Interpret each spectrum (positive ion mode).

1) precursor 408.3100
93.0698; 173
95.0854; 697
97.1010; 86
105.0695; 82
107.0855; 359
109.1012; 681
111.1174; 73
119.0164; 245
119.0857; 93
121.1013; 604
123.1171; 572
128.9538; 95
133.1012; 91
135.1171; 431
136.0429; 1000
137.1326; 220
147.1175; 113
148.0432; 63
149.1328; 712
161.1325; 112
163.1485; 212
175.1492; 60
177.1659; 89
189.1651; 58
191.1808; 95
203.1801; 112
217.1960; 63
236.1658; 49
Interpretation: Ion formula probably C24H42NO4+. This scan alone may not settle the call. It comes off at 27.8 min.
Fragment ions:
  93.0698: C7H9+
  95.0854: C7H11+
  97.1010: C7H13+
  105.0695: C8H9+
  107.0855: C8H11+
  109.1012: C8H13+
  111.1174: C8H15+
  119.0857: C9H11+
  121.1013: C9H13+
  123.1171: C9H15+
  133.1012: C10H13+
  135.1171: C10H15+
  137.1326: C10H17+
  147.1175: C11H15+
  149.1328: C11H17+
  161.1325: C12H17+
  163.1485: C12H19+
  175.1492: C13H19+
  189.1651: C14H21+
  203.1801: C15H23+
  217.1960: C16H25+ (C8H17NO4 lost)
  236.1658: C14H22NO2+ (C10H20O2 lost)

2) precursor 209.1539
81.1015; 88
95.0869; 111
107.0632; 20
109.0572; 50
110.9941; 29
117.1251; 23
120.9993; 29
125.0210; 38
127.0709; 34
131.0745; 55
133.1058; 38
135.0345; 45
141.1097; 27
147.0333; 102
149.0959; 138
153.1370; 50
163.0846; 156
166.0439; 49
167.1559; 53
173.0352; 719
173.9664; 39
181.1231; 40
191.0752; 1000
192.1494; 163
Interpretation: Ion formula probably C13H21O2+. Some main peaks are unassigned, so the spectrum may be mixed. It comes off at 27.9 min.

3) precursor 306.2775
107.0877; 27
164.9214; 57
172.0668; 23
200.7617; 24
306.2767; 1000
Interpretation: Ion formula probably C18H37NNaO+. Another ion of the same compound would help confirm this. It comes off at 28.0 min.

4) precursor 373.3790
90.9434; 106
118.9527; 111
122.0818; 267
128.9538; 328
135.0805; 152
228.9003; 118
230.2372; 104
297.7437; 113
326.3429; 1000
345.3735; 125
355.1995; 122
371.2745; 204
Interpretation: Small ions: 135.0805 C9H11O+, 122.0818 C4H12NO3+. It comes off at 28.2 min.

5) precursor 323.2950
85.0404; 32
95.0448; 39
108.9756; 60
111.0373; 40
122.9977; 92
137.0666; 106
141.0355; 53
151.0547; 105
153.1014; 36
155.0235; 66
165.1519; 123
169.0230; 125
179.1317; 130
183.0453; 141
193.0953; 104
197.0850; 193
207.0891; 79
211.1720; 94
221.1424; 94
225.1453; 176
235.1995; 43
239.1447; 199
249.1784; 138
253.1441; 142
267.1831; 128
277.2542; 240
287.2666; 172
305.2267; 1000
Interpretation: Composition C21H39O2+; not identified further. This scan alone may not settle the call. Some main peaks are unassigned, so the spectrum may be mixed. It comes off at 28.5 min.

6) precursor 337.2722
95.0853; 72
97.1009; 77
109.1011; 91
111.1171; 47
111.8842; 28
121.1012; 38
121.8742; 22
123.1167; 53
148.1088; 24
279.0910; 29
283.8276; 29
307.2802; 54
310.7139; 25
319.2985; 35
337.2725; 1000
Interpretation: Small ions: 123.1167 C9H15+, 121.1012 C9H13+, 111.1171 C8H15+, 109.1011 C8H13+, 97.1009 C7H13+, 95.0853 C7H11+. It comes off at 28.5 min.

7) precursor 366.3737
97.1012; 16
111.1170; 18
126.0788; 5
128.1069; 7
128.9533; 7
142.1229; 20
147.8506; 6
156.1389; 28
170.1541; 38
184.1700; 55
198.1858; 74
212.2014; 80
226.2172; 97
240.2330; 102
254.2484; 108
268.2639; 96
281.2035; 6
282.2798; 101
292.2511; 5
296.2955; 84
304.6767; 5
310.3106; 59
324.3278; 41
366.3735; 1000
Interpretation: Tentatively N-pentylnonadec-9-enamide, CCCCCCCCCC=CCCCCCCCC(=O)NCCCCC or a related isomer (C24H47NO, [M+H]+). Class: Fatty Acyls. It comes off at 28.5 min.
Fragment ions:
  97.1012: C7H13+
  111.1170: C8H15+
  128.1069: C7H14NO+
  142.1229: C8H16NO+
  156.1389: C9H18NO+
  170.1541: C10H20NO+ (C14H28 lost)
  184.1700: C11H22NO+ (C13H26 lost)
  198.1858: C12H24NO+ (C12H24 lost)
  212.2014: C13H26NO+ (C11H22 lost)
  226.2172: C14H28NO+ (C10H20 lost)
  240.2330: C15H30NO+ (C9H18 lost)
  254.2484: C16H32NO+ (C8H16 lost)
  268.2639: C17H34NO+ (C7H14 lost)
  282.2798: C18H36NO+ (C6H12 lost)
  296.2955: C19H38NO+ (C5H10 lost)
  310.3106: C20H40NO+ (C4H8 lost)
  324.3278: C21H42NO+ (C3H6 lost)
  366.3735: C24H48NO+ (precursor)

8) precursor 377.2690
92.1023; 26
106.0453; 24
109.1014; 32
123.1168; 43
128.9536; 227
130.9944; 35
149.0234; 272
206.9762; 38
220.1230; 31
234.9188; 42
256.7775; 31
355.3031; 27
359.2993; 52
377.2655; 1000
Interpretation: Small ions: 123.1168 C9H15+, 109.1014 C8H13+. It comes off at 28.8 min.

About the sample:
Organism or sample type: Homo sapiens
Mass spectrometer: LTQ Orbitrap Velos
Material: Calu-3 2B4 cells
Treatment: icMERS-CoV infection
Time: 0 hours
Method: lipidomics, positive mode
Study: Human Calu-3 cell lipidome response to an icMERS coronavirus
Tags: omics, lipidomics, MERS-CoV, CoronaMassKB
